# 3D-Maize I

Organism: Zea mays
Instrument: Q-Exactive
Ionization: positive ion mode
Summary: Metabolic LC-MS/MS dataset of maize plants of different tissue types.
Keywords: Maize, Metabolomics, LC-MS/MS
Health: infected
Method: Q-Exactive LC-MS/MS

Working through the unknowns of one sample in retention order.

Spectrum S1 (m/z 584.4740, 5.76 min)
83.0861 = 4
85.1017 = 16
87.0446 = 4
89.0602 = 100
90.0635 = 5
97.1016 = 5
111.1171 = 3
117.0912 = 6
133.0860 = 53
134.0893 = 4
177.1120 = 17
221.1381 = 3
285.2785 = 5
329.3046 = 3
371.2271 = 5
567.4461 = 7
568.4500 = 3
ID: Tentatively CCCCCCCCCCCCCCOCCOCCOCCOCCOCCOCCOCCOCCO or a related isomer (C30H62O9, [M+NH4]+). Likely class: Organooxygen compounds. Estimated probability 0.65.
Possible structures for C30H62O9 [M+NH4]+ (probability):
  CCCCCCCCCCCCCCOCCOCCOCCOCCOCCOCCOCCOCCO (0.65)
  other (0.35)
Peak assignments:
  85.1017: C6H13+
  87.0446: C4H7O2+
  89.0602: C4H9O2+
  97.1016: C7H13+
  117.0912: C6H13O2+
  133.0860: C6H13O3+
  177.1120: C8H17O4+
  285.2785: C18H37O2+
  371.2271: C16H35O9+
  567.4461: C30H63O9+ (loss of NH3)

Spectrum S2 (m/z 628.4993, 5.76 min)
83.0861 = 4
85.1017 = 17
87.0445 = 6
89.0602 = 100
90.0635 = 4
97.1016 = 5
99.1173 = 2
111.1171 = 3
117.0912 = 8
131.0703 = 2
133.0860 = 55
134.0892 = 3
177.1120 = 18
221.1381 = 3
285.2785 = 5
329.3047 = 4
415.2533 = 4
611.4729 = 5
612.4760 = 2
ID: Tentatively CCCCCCCCCCCCCCOCCOCCOCCOCCOCCOCCOCCOCCOCCO or a related isomer (C32H66O10, [M+NH4]+). Likely class: Organooxygen compounds. Estimated probability 0.69.
Possible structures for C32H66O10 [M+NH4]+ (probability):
  CCCCCCCCCCCCCCOCCOCCOCCOCCOCCOCCOCCOCCOCCO (0.69)
  other (0.31)
Peak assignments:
  85.1017: C6H13+
  87.0445: C4H7O2+
  89.0602: C4H9O2+
  97.1016: C7H13+
  117.0912: C6H13O2+
  133.0860: C6H13O3+
  177.1120: C8H17O4+
  285.2785: C18H37O2+
  611.4729: C32H67O10+ (loss of NH3)

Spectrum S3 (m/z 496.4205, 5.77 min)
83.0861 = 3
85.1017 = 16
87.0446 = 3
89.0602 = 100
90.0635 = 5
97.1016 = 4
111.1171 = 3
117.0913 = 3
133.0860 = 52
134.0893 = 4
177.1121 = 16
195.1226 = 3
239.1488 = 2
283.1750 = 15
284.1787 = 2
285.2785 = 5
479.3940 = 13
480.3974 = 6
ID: Tentatively 3,6,9,12,15,18-Hexaoxadotriacontan-1-ol, CCCCCCCCCCCCCCOCCOCCOCCOCCOCCOCCO or a related isomer (C26H54O7, [M+NH4]+). Likely class: Organooxygen compounds. Estimated probability 0.59.
Possible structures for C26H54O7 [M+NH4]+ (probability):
  3,6,9,12,15,18-Hexaoxadotriacontan-1-ol, CCCCCCCCCCCCCCOCCOCCOCCOCCOCCOCCO (0.59)
  other (0.41)
Peak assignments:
  85.1017: C6H13+
  97.1016: C7H13+
  283.1750: C12H27O7+
  479.3940: C26H55O7+ (loss of NH3)

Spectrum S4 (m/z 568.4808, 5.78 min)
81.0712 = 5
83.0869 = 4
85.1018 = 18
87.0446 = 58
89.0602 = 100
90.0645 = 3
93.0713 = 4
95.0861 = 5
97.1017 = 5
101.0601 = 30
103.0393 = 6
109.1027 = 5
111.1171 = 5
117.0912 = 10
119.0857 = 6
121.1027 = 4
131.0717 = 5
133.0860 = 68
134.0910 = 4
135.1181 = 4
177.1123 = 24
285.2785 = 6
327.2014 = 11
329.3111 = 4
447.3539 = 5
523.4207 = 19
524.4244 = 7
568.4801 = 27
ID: C30H66NO8+; most likely C30H62O8 as [M+NH4]+. No structure assigned. A better scan would help confirm this. Estimated probability 0.71.
Possible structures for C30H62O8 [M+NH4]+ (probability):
  CCCCCCCCCCCCCCCCOCCOCCOCCOCCOCCOCCOCCO (0.42)
  other (0.58)
Peak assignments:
  85.1018: C6H13+
  87.0446: C4H7O2+
  95.0861: C7H11+
  97.1017: C7H13+
  101.0601: C5H9O2+
  103.0393: C4H7O3+
  111.1171: C8H15+
  117.0912: C6H13O2+
  119.0857: C9H11+
  285.2785: C18H37O2+
  327.2014: C14H31O8+
  523.4207: C28H59O8+ (loss of C2H7N)
  568.4801: C30H66NO8+ precursor

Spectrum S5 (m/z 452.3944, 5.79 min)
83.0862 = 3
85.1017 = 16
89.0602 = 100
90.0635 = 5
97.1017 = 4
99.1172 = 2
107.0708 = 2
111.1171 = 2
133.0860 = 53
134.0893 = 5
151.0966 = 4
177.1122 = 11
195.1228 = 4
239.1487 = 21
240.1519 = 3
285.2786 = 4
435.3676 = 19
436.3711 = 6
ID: Tentatively CCCCCCCCCCCCCCOCCOCCOCCOCCOCCO or a related isomer (C24H50O6, [M+NH4]+). Likely class: Organooxygen compounds. Estimated probability 0.55.
Possible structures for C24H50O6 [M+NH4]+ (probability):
  CCCCCCCCCCCCCCOCCOCCOCCOCCOCCO (0.55)
  other (0.45)
Peak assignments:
  85.1017: C6H13+
  239.1487: C10H23O6+
  435.3676: C24H51O6+ (loss of NH3)

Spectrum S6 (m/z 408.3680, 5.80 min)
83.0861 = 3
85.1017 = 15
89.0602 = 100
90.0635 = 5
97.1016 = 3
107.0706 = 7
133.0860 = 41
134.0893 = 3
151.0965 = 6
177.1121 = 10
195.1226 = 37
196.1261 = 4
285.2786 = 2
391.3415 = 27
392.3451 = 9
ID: Tentatively 2-[2-[2-(2-tetradecoxyethoxy)ethoxy]ethoxy]ethanol, CCCCCCCCCCCCCCOCCOCCOCCOCCO or a related isomer (C22H46O5, [M+NH4]+). Likely class: Organooxygen compounds. Estimated probability 0.69.
Possible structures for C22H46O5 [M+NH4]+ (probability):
  2-[2-[2-(2-tetradecoxyethoxy)ethoxy]ethoxy]ethanol, CCCCCCCCCCCCCCOCCOCCOCCOCCO (0.69)
  other (0.31)
Peak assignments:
  85.1017: C6H13+
  107.0706: C4H11O3+
  151.0965: C6H15O4+
  195.1226: C8H19O5+
  391.3415: C22H47O5+ (loss of NH3)

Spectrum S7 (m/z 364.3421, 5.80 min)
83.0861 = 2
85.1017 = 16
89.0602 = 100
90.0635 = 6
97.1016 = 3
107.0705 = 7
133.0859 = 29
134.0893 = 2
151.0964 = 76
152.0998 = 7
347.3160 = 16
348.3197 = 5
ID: Tentatively 2-[2-(2-tetradecoxyethoxy)ethoxy]ethanol, CCCCCCCCCCCCCCOCCOCCOCCO or a related isomer (C20H42O4, [M+NH4]+). Estimated probability 0.61.
Possible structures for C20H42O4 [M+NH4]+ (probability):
  2-[2-(2-tetradecoxyethoxy)ethoxy]ethanol, CCCCCCCCCCCCCCOCCOCCOCCO (0.61)
  other (0.39)
Peak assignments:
  85.1017: C6H13+
  107.0705: C4H11O3+
  151.0964: C6H15O4+
  347.3160: C20H43O4+ (loss of NH3)

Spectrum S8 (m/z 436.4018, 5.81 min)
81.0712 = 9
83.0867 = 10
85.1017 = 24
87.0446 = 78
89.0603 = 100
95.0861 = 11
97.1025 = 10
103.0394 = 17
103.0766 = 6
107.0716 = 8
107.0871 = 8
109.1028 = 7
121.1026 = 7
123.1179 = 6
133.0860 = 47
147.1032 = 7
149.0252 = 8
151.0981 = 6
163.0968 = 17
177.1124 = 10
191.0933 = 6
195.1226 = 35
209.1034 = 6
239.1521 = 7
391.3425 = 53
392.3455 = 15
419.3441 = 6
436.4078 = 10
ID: C24H54NO5+; most likely C24H50O5 as [M+NH4]+. No structure assigned. A better scan would help confirm this. Estimated probability 0.70.
Possible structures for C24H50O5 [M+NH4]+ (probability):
  2-[2-[2-(2-hexadecoxyethoxy)ethoxy]ethoxy]ethanol, CCCCCCCCCCCCCCCCOCCOCCOCCOCCO (0.32)
  other (0.68)
Peak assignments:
  83.0867: C6H11+
  85.1017: C6H13+
  87.0446: C4H7O2+
  95.0861: C7H11+
  103.0394: C4H7O3+
  123.1179: C9H15+
  163.0968: C7H15O4+
  195.1226: C8H19O5+
  391.3425: C22H47O5+ (loss of C2H7N)

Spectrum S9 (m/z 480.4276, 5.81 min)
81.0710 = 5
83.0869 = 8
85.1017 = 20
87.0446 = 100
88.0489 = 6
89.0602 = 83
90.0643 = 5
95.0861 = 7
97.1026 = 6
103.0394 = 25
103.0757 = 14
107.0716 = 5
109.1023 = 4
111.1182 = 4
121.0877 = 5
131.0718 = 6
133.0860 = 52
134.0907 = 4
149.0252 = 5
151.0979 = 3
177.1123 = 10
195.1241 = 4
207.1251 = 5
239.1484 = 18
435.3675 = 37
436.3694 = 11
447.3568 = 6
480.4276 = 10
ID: C26H58NO6+; most likely C26H54O6 as [M+NH4]+. No structure assigned. Likely class: Organooxygen compounds. A better scan would help confirm this. Estimated probability 0.88.
Possible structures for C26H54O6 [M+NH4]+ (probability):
  2-[2-[2-[2-(2-hexadecoxyethoxy)ethoxy]ethoxy]ethoxy]ethanol, CCCCCCCCCCCCCCCCOCCOCCOCCOCCOCCO (0.39)
  other (0.61)
Peak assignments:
  81.0710: C6H9+
  85.1017: C6H13+
  87.0446: C4H7O2+
  95.0861: C7H11+
  103.0394: C4H7O3+
  103.0757: C5H11O2+
  435.3675: C24H51O6+ (loss of C2H7N)
  480.4276: C26H58NO6+ precursor

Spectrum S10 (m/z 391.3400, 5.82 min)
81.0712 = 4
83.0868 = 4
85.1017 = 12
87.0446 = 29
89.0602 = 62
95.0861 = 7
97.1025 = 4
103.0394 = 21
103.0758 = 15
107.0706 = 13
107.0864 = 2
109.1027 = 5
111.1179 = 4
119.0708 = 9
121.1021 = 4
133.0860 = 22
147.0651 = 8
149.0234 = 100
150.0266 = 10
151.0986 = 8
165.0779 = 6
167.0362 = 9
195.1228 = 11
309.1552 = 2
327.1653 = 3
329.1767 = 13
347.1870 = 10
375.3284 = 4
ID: The ion is C22H47O5+. Likely class: Organooxygen compounds. Estimated probability 1.00.
Peak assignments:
  85.1017: C6H13+
  87.0446: C4H7O2+
  95.0861: C7H11+
  103.0394: C4H7O3+
  103.0758: C5H11O2+
  107.0706: C4H11O3+
  119.0708: C5H11O3+
  147.0651: C6H11O4+
  195.1228: C8H19O5+ (loss of C14H28)

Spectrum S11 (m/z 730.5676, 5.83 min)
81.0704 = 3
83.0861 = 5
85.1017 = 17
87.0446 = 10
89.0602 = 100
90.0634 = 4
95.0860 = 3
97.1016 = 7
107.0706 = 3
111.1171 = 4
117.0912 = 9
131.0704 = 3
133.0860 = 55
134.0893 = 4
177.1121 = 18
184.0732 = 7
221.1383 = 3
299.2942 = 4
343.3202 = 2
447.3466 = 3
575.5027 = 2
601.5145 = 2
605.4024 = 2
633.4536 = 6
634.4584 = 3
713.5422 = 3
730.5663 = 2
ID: Tentatively CCCCCCCCCCCCCCCOCCOCCOCCOCCOCCOCCOCCOCCOCCOCCOCCO or a related isomer (C37H76O12, [M+NH4]+). Likely class: Organooxygen compounds. Estimated probability 0.52.
Possible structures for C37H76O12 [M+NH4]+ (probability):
  CCCCCCCCCCCCCCCOCCOCCOCCOCCOCCOCCOCCOCCOCCOCCOCCO (0.41)
  other (0.59)
Peak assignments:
  83.0861: C6H11+
  85.1017: C6H13+
  87.0446: C4H7O2+
  89.0602: C4H9O2+
  97.1016: C7H13+
  117.0912: C6H13O2+
  133.0860: C6H13O3+
  177.1121: C8H17O4+
  299.2942: C19H39O2+
  730.5663: C37H80NO12+ precursor

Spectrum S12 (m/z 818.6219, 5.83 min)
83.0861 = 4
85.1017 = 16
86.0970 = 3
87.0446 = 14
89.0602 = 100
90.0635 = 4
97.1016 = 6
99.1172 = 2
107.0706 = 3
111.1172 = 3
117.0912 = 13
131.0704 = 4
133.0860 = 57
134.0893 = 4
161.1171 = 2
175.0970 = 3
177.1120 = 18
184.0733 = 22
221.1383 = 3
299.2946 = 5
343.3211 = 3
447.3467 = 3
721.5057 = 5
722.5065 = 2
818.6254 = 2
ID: C41H88NO14+; most likely C41H84O14 as [M+NH4]+. No structure assigned. Estimated probability 0.82.
Possible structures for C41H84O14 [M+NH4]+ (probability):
  CCCCCCCCCCCCCCCOCCOCCOCCOCCOCCOCCOCCOCCOCCOCCOCCOCCOCCO (0.50)
  other (0.50)
Peak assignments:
  83.0861: C6H11+
  85.1017: C6H13+
  87.0446: C4H7O2+
  89.0602: C4H9O2+
  97.1016: C7H13+
  117.0912: C6H13O2+
  133.0860: C6H13O3+
  177.1120: C8H17O4+
  184.0733: C9H12O4+•
  299.2946: C19H39O2+
  818.6254: C41H88NO14+ precursor

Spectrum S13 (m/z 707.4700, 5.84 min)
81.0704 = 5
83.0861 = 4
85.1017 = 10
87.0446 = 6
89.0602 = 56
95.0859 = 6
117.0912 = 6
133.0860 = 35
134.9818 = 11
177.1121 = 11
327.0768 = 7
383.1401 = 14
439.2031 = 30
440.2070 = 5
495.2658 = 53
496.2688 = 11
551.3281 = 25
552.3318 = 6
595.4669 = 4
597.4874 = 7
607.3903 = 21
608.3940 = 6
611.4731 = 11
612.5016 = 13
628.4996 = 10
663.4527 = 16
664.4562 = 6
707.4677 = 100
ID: By mass alone: 133.0860 C6H13O3+, 117.0912 C6H13O2+, 95.0859 C7H11+, 89.0602 C4H9O2+, 87.0446 C4H7O2+, 85.1017 C6H13+, 83.0861 C6H11+, 81.0704 C6H9+.

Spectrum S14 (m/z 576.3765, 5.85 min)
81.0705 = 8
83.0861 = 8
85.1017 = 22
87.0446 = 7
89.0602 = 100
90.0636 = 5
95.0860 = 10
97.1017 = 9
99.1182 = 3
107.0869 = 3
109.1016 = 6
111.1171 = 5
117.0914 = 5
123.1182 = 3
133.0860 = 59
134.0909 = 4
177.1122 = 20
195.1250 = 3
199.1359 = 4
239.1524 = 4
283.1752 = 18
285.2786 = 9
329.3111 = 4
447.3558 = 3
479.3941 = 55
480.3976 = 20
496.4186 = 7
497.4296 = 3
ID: Tentatively CCCCCCCCCCCCCCOCCOCCOCCOCCOCCOCCOS(=O)(=O)O or a related isomer (C26H54O10S, [M+NH4]+). Likely class: Organic sulfuric acids and derivatives. Estimated probability 0.54.
Possible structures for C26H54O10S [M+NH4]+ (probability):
  CCCCCCCCCCCCCCOCCOCCOCCOCCOCCOCCOS(=O)(=O)O (0.54)
  other (0.46)
Peak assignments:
  81.0705: C6H9+
  83.0861: C6H11+
  85.1017: C6H13+
  87.0446: C4H7O2+
  89.0602: C4H9O2+
  95.0860: C7H11+
  97.1017: C7H13+
  109.1016: C8H13+
  111.1171: C8H15+
  117.0914: C6H13O2+
  133.0860: C6H13O3+
  177.1122: C8H17O4+
  283.1752: C12H27O7+
  285.2786: C18H37O2+
  479.3941: C26H55O7+ (loss of H3NO3S)

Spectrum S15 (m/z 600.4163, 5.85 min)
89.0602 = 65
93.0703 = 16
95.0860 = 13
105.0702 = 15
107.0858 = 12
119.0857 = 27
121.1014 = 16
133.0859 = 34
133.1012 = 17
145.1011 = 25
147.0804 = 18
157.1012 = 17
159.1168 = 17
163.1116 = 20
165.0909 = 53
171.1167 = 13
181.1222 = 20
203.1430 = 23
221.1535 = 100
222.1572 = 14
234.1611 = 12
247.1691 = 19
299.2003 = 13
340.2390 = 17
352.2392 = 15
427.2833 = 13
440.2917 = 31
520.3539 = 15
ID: By mass alone: 171.1167 C13H15+, 159.1168 C12H15+, 157.1012 C12H13+, 145.1011 C11H13+, 133.1012 C10H13+, 121.1014 C9H13+, 119.0857 C9H11+, 107.0858 C8H11+, 105.0702 C8H9+, 95.0860 C7H11+, 93.0703 C7H9+, 89.0602 C4H9O2+.

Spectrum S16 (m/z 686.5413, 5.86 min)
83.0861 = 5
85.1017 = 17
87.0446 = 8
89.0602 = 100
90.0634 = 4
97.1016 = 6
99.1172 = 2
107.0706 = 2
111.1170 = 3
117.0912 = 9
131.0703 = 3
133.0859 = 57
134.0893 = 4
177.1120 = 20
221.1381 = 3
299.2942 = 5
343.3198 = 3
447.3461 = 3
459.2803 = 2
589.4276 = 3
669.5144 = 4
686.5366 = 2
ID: Tentatively CCCCCCCCCCCCCCCOCCOCCOCCOCCOCCOCCOCCOCCOCCOCCO or a related isomer (C35H72O11, [M+NH4]+). Likely class: Organooxygen compounds. Estimated probability 0.62.
Possible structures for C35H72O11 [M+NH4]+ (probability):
  CCCCCCCCCCCCCCCOCCOCCOCCOCCOCCOCCOCCOCCOCCOCCO (0.62)
  other (0.38)
Peak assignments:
  83.0861: C6H11+
  85.1017: C6H13+
  87.0446: C4H7O2+
  89.0602: C4H9O2+
  97.1016: C7H13+
  117.0912: C6H13O2+
  133.0859: C6H13O3+
  177.1120: C8H17O4+
  299.2942: C19H39O2+
  669.5144: C35H73O11+ (loss of NH3)
  686.5366: C35H76NO11+ precursor

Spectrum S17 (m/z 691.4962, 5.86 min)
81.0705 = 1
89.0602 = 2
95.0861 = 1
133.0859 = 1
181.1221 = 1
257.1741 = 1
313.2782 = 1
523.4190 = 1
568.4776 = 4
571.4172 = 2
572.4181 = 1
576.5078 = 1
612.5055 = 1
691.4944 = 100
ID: The ion is C35H72NaO11+. Another ion of the same compound would help confirm this.

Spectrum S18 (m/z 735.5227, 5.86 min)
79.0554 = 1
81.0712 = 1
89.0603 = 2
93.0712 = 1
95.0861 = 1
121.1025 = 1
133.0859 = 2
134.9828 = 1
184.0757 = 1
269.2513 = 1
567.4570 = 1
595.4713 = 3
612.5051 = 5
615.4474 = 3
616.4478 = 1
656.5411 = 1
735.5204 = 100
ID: Best ion formula, uncertain: C37H76NaO12+. Another ion of the same compound would help confirm this.

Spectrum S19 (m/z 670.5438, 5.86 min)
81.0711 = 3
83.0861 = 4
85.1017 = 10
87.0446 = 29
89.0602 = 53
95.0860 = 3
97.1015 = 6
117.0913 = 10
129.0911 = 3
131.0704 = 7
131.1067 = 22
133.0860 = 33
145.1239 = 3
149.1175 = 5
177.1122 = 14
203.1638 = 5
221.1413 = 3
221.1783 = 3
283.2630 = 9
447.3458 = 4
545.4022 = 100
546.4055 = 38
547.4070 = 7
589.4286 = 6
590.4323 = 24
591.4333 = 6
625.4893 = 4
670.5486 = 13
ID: Best ion formula, uncertain: C35H76NO10+. A better scan would help confirm this.
